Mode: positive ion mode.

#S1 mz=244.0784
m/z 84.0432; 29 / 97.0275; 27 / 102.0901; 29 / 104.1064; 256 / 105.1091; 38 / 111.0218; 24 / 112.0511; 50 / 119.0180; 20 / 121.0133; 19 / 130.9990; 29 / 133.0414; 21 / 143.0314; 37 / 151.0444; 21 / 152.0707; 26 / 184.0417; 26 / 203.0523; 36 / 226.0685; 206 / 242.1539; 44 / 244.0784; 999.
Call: C8H15NNaO6+; most likely C8H15NO6 as [M+Na]+. No structure assigned. A better scan would help confirm this. Estimated probability 0.75. RT = 0.3 min.
Peaks:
- 97.0275 C5H5O2+
- 104.1064 C5H14NO+
- 121.0133 C3H5O5+
- 143.0314 C4H8NaO4+
- 152.0707 C8H10NO2+ (loss of H5NaO4)
- 203.0523 C6H12NaO6+ (loss of C2H3N)
- 226.0685 C8H13NNaO5+ (loss of H2O)
- 244.0784 C8H15NNaO6+ (precursor)

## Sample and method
Organism: Homo sapiens
Mass spectrometer: maXis
Study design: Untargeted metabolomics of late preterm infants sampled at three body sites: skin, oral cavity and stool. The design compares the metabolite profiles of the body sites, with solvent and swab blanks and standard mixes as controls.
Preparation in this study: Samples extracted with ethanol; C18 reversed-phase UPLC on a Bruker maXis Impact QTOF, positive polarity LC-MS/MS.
Material: feces
Method: C18 RP-UPLC maXis Impact positive mode
Clinical group: healthy late preterm infant
Repository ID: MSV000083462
